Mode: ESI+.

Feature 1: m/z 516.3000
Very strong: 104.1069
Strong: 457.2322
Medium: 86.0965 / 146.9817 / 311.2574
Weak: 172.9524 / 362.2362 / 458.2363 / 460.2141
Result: By mass alone: 104.1069 C5H14NO+, 86.0965 C5H12N+. No confident formula. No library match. tR 348 s.

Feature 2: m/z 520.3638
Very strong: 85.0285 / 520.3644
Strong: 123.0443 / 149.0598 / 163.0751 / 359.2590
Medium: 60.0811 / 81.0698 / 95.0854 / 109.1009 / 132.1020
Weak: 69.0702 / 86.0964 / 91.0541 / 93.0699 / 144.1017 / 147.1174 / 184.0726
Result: C30H50NO6+; most likely C30H49NO6 as [M+H]+. No structure assigned. tR 332 s.
Fragment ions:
- 520.3644 precursor
- 359.2590 C23H35O3+
- 163.0751 C10H11O2+
- 149.0598 C9H9O2+
- 147.1174 C11H15+
- 144.1017 C7H14NO2+
- 132.1020 C6H14NO2+
- 123.0443 C7H7O2+
- 109.1009 C8H13+
- 95.0854 C7H11+
- 93.0699 C7H9+
- 91.0541 C7H7+
- 86.0964 C5H12N+
- 85.0285 C4H5O2+
- 81.0698 C6H9+
- 69.0702 C5H9+
- 60.0811 C3H10N+
Structure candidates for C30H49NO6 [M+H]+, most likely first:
- C[N+](C)(C)CC(CC(=O)[O-])OC(=O)CCCCCC=CCCCCCCCCCc1cc(O)cc(O)c1 (in silico) (0.18)
- not listed (0.82)

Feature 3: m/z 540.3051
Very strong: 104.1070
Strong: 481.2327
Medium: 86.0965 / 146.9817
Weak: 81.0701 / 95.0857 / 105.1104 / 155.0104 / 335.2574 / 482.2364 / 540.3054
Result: C26H48NNaO7P+; most likely C26H48NO7P as [M+Na]+. No structure assigned. Likely class: Glycerophospholipids. tR 344 s.
Fragment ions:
- 540.3054 precursor
- 481.2327 C23H39NaO7P+ loss of C3H9N
- 146.9817 C2H5NaO4P+
- 104.1070 C5H14NO+
- 86.0965 C5H12N+

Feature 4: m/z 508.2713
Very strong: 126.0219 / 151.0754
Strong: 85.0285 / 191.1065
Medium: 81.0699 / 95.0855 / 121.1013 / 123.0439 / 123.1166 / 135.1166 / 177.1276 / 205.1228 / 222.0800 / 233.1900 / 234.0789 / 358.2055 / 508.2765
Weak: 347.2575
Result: Ion formula probably C27H42NO6S+. tR 331 s.
Fragment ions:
- 508.2765 precursor
- 358.2055 C18H32NO4S+
- 347.2575 C22H35O3+
- 234.0789 C9H16NO4S+
- 233.1900 C16H25O+
- 222.0800 C8H16NO4S+
- 205.1228 C13H17O2+
- 191.1065 C12H15O2+
- 177.1276 C12H17O+
- 151.0754 C9H11O2+
- 135.1166 C10H15+
- 126.0219 C2H8NO3S+
- 123.1166 C9H15+
- 123.0439 C7H7O2+
- 121.1013 C9H13+
- 95.0855 C7H11+
- 85.0285 C4H5O2+
- 81.0699 C6H9+
Structure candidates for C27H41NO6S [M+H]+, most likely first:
- CC(=CCCC1(C)CCc2cc(O)c(C)c(C)c2O1)CCC=C(C)CCC(=O)NCCS(=O)(=O)O (in silico) (0.13)
- not listed (0.87)

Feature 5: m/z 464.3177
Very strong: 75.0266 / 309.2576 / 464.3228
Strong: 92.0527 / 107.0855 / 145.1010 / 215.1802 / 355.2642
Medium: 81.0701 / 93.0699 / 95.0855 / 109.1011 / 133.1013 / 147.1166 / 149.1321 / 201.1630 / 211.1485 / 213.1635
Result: By mass alone: 149.1321 C11H17+, 147.1166 C11H15+, 145.1010 C11H13+, 133.1013 C10H13+, 109.1011 C8H13+, 107.0855 C8H11+, 95.0855 C7H11+, 93.0699 C7H9+, 81.0701 C6H9+. Ranked ion formulas (unconfirmed): C27H46NO3S+ (100% of fragment height). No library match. tR 339 s.

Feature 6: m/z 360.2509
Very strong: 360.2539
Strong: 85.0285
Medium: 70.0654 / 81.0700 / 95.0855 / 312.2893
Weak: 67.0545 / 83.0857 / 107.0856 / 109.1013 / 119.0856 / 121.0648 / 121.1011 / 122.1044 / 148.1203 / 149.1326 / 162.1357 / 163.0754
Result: Ion formula probably C22H34NO3+. tR 341 s.
Fragment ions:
- 360.2539 precursor
- 163.0754 C10H11O2+
- 149.1326 C11H17+
- 121.1011 C9H13+
- 121.0648 C8H9O+
- 119.0856 C9H11+
- 109.1013 C8H13+
- 107.0856 C8H11+
- 95.0855 C7H11+
- 85.0285 C4H5O2+
- 83.0857 C6H11+
- 81.0700 C6H9+
- 70.0654 C4H8N+
- 67.0545 C5H7+

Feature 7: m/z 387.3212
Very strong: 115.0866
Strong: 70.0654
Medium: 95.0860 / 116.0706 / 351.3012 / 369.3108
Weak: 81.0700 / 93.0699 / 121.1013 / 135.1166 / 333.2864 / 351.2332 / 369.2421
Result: [M+H]+ of C21H42N2O4; a weak lead is 3-hydroxyhexadecanoyl ornithine, CCCCCCCCCCCCCC(O)CC(=O)NC(CCCN)C(=O)O or something close to it. Likely class: Carboxylic acids and derivatives. tR 328 s.
Fragment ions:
- 369.3108 C21H41N2O3+ loss of H2O
- 351.3012 C21H39N2O2+ loss of 2 H2O
- 116.0706 C5H10NO2+
- 115.0866 C5H11N2O+
- 95.0860 C7H11+
- 70.0654 C4H8N+
Structure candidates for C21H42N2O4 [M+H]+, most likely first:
- 3-hydroxyhexadecanoyl ornithine, CCCCCCCCCCCCCC(O)CC(=O)NC(CCCN)C(=O)O (0.55)
- not listed (0.45)

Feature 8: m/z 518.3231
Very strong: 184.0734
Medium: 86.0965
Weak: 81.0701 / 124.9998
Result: C26H49NO7P+; most likely C26H48NO7P as [M+H]+. No structure assigned. Likely class: Glycerophospholipids. tR 339 s.
Fragment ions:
- 184.0734 C5H15NO4P+
- 124.9998 C2H6O4P+
- 86.0965 C5H12N+

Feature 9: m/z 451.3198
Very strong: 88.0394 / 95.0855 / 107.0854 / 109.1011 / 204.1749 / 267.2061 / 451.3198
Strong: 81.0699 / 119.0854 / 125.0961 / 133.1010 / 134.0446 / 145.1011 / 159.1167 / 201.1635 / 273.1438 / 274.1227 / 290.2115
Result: Ion formula probably C30H43O3+. This scan alone may not settle the call. tR 327 s.
Fragment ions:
- 451.3198 precursor
- 201.1635 C15H21+
- 159.1167 C12H15+
- 145.1011 C11H13+
- 133.1010 C10H13+
- 125.0961 C8H13O+
- 119.0854 C9H11+
- 109.1011 C8H13+
- 107.0854 C8H11+
- 95.0855 C7H11+
- 81.0699 C6H9+

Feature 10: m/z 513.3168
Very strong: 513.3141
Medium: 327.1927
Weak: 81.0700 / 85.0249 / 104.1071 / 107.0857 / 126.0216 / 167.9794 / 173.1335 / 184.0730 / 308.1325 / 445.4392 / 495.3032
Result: By mass alone: 107.0857 C8H11+, 104.1071 C5H14NO+, 81.0700 C6H9+. No confident formula. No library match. tR 316 s.

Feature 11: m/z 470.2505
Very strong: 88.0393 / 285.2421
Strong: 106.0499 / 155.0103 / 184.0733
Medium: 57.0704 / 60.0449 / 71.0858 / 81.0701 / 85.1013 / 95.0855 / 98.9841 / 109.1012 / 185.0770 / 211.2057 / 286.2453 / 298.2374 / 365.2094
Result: Tentatively the lipid LPS 14:0 (C20H40NO9P, [M+H]+). tR 331 s.
Fragment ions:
- 365.2094 C17H34O6P+
- 298.2374 C17H32NO3+
- 285.2421 C17H33O3+
- 211.2057 C14H27O+
- 184.0733 C5H15NO4P+
- 155.0103 C3H8O5P+
- 109.1012 C8H13+
- 106.0499 C3H8NO3+
- 98.9841 H4O4P+
- 95.0855 C7H11+
- 88.0393 C3H6NO2+
- 85.1013 C6H13+
- 81.0701 C6H9+
- 71.0858 C5H11+
- 60.0449 C2H6NO+
- 57.0704 C4H9+

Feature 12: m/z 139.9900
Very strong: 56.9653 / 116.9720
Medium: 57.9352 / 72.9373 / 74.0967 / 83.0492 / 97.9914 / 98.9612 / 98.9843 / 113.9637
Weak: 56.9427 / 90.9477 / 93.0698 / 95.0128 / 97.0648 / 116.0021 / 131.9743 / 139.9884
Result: Reads as inorganic or metal-containing ion. tR 317 s.

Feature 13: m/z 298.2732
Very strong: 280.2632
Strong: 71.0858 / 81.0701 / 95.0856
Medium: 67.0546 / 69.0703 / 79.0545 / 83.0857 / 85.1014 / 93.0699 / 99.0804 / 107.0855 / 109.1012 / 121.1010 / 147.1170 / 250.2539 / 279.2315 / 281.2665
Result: C18H36NO2+; most likely C18H35NO2 as [M+H]+. No structure assigned. tR 333 s.
Fragment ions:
- 280.2632 C18H34NO+ loss of H2O
- 250.2539 C17H32N+ loss of CH4O2
- 147.1170 C11H15+
- 121.1010 C9H13+
- 109.1012 C8H13+
- 107.0855 C8H11+
- 99.0804 C6H11O+
- 95.0856 C7H11+
- 93.0699 C7H9+
- 85.1014 C6H13+
- 83.0857 C6H11+
- 81.0701 C6H9+
- 79.0545 C6H7+
- 71.0858 C5H11+
- 69.0703 C5H9+
- 67.0546 C5H7+

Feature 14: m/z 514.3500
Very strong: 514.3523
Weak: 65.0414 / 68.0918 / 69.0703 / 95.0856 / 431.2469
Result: Composition C29H49NNaO5+; not identified further. This ion alone may not settle the call. tR 322 s.

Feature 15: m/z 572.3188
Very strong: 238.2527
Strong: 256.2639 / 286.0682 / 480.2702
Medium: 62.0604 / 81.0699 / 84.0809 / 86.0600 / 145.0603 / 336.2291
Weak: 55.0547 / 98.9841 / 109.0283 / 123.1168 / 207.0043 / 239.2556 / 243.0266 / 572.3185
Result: By mass alone: 145.0603 C5H9N2O3+, 86.0600 C4H8NO+, 84.0809 C5H10N+, 81.0699 C6H9+, 62.0604 C2H8NO+. No confident formula. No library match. tR 342 s.

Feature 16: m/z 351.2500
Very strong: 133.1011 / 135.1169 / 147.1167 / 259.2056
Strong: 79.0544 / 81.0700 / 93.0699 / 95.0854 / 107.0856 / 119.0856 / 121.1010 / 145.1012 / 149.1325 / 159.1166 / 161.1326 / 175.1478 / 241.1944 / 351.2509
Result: By mass alone: 149.1325 C11H17+, 147.1167 C11H15+, 145.1012 C11H13+, 135.1169 C10H15+, 133.1011 C10H13+, 121.1010 C9H13+, 119.0856 C9H11+, 107.0856 C8H11+, 95.0854 C7H11+, 93.0699 C7H9+, 81.0700 C6H9+, 79.0544 C6H7+. Ranked ion formulas (unconfirmed): C19H36NaO4+ (100% of fragment height). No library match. tR 334 s.

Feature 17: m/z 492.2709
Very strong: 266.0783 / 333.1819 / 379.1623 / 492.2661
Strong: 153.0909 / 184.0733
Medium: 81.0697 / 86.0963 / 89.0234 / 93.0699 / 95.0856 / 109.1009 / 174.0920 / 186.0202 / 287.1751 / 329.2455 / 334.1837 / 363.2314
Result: By mass alone: 109.1009 C8H13+, 95.0856 C7H11+, 93.0699 C7H9+, 89.0234 C3H5O3+, 86.0963 C5H12N+, 81.0697 C6H9+. No confident formula. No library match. tR 326 s.

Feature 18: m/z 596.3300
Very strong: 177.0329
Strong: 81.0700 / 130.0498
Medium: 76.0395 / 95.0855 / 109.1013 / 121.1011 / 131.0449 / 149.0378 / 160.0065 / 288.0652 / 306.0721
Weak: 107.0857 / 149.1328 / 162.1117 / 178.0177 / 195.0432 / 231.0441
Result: By mass alone: 130.0498 C5H8NO3+, 121.1011 C9H13+, 109.1013 C8H13+, 95.0855 C7H11+, 81.0700 C6H9+, 76.0395 C2H6NO2+. No confident formula. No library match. tR 340 s.

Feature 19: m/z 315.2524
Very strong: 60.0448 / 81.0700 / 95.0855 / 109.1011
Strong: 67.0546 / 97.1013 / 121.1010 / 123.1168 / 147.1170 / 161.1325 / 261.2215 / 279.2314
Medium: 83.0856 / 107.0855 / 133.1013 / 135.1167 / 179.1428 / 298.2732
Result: Tentatively the lipid FA 18:1;O2 (C18H34O4, [M+H]+). tR 321 s.
Fragment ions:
- 279.2314 C18H31O2+ loss of 2 H2O
- 261.2215 C18H29O+ loss of 3 H2O
- 161.1325 C12H17+
- 147.1170 C11H15+
- 135.1167 C10H15+
- 133.1013 C10H13+
- 123.1168 C9H15+
- 121.1010 C9H13+
- 109.1011 C8H13+
- 107.0855 C8H11+
- 97.1013 C7H13+
- 95.0855 C7H11+
- 83.0856 C6H11+
- 81.0700 C6H9+
- 67.0546 C5H7+

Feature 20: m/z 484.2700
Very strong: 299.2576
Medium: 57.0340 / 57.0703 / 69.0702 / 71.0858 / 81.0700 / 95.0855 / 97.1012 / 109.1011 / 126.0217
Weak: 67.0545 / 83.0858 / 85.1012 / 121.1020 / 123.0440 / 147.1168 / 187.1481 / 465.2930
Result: By mass alone: 109.1011 C8H13+, 97.1012 C7H13+, 95.0855 C7H11+, 81.0700 C6H9+, 71.0858 C5H11+, 69.0702 C5H9+, 57.0703 C4H9+, 57.0340 C3H5O+. Ranked ion formulas (unconfirmed): C28H38NO6+ (85% of fragment height). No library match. tR 338 s.

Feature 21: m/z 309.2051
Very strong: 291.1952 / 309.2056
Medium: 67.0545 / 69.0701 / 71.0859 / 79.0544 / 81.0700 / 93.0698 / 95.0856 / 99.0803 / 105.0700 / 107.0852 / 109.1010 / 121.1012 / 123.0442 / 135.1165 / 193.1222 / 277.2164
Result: Tentatively the lipid FA 18:4;O2 (C18H28O4, [M+H]+). tR 334 s.
Fragment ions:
- 309.2056 precursor
- 291.1952 C18H27O3+ loss of H2O
- 193.1222 C12H17O2+
- 135.1165 C10H15+
- 123.0442 C7H7O2+
- 121.1012 C9H13+
- 109.1010 C8H13+
- 107.0852 C8H11+
- 105.0700 C8H9+
- 99.0803 C6H11O+
- 95.0856 C7H11+
- 93.0698 C7H9+
- 81.0700 C6H9+
- 79.0544 C6H7+
- 71.0859 C5H11+
- 69.0701 C5H9+
- 67.0545 C5H7+

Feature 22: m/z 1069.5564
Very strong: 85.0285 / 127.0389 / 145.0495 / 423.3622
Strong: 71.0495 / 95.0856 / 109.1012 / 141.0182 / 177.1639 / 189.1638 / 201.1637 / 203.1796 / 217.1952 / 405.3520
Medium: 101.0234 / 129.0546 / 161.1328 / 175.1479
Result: [M+H]+ of C54H84O21; probably Soyasaponin bg, CC1=C(O)C(=O)CC(OC2CC(C)(C)CC3C4=CCC5C6(C)CCC(OC7OC(C(=O)O)C(O)C(O)C7OC7OC(CO)C(O)C(O)C7OC7OC(C)C(O)C(O)C7O)C(C)(CO)C6CCC5(C)C4(C)CCC23C)O1 or a near isomer. tR 319 s.
Fragment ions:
- 423.3622 C30H47O+
- 405.3520 C30H45+
- 217.1952 C16H25+
- 203.1796 C15H23+
- 201.1637 C15H21+
- 189.1638 C14H21+
- 177.1639 C13H21+
- 175.1479 C13H19+
- 161.1328 C12H17+
- 145.0495 C6H9O4+
- 141.0182 C6H5O4+
- 129.0546 C6H9O3+
- 127.0389 C6H7O3+
- 109.1012 C8H13+
- 101.0234 C4H5O3+
- 95.0856 C7H11+
- 85.0285 C4H5O2+
- 71.0495 C4H7O+
Structure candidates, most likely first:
- Soyasaponin bg, CC1=C(O)C(=O)CC(OC2CC(C)(C)CC3C4=CCC5C6(C)CCC(OC7OC(C(=O)O)C(O)C(O)C7OC7OC(CO)C(O)C(O)C7OC7OC(C)C(O)C(O)C7O)C(C)(CO)C6CCC5(C)C4(C)CCC23C)O1 as [M+H]+ (0.21)
- Primulic acid, CC1OC(OC2C(OC3CCC4(C)C(CCC5(C)C4CC=C4C6CC(C)(C)CCC6(CO)C(O)CC45C)C3(C)C)OC(C(=O)O)C(OC3OC(COC4OC(CO)C(O)C(O)C4O)C(O)C(O)C3O)C2O)C(O)C(O)C1O as [M+H-2H2O]+ (0.03)
- not listed (0.76)

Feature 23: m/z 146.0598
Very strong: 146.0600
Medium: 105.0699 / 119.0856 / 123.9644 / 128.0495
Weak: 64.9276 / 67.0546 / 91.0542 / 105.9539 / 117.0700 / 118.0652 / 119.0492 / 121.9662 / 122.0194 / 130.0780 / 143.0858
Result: Composition C9H8NO+; not identified further. tR 329 s.

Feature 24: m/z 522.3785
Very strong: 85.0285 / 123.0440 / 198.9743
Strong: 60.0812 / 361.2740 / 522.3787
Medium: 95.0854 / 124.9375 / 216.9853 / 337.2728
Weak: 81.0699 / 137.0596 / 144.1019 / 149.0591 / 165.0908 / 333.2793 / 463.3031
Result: C30H52NO6+; most likely C30H51NO6 as [M+H]+. No structure assigned. tR 348 s.
Fragment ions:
- 522.3787 precursor
- 361.2740 C23H37O3+
- 337.2728 C21H37O3+
- 165.0908 C10H13O2+
- 144.1019 C7H14NO2+
- 123.0440 C7H7O2+
- 95.0854 C7H11+
- 85.0285 C4H5O2+
- 60.0812 C3H10N+
Structure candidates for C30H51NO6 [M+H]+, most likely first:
- C[N+](C)(C)CC(CC(=O)[O-])OC(=O)CCCCCCCCCCCCCCCCc1cc(O)cc(O)c1 (in silico) (0.13)
- CC(CCCCCCCCCCCCCCc1cc(O)cc(O)c1)C(=O)OC(CC(=O)[O-])C[N+](C)(C)C (in silico) (0.04)
- not listed (0.83)

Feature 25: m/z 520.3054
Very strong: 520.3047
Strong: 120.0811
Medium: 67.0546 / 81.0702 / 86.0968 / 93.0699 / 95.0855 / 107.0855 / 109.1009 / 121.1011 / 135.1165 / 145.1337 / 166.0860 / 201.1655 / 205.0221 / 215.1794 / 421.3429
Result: Ion formula probably C32H42NO5+. tR 318 s.
Fragment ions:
- 520.3047 precursor
- 215.1794 C16H23+
- 166.0860 C9H12NO2+
- 135.1165 C10H15+
- 121.1011 C9H13+
- 120.0811 C8H10N+
- 109.1009 C8H13+
- 107.0855 C8H11+
- 95.0855 C7H11+
- 93.0699 C7H9+
- 86.0968 C5H12N+
- 81.0702 C6H9+
- 67.0546 C5H7+

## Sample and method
Organism or sample type: Homo sapiens
Acquired on: Q Exactive
Preparation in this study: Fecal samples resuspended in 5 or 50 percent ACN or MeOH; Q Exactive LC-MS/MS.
Material: feces
Extract: 50% acetonitrile
Study: Fecal characterization test dataset
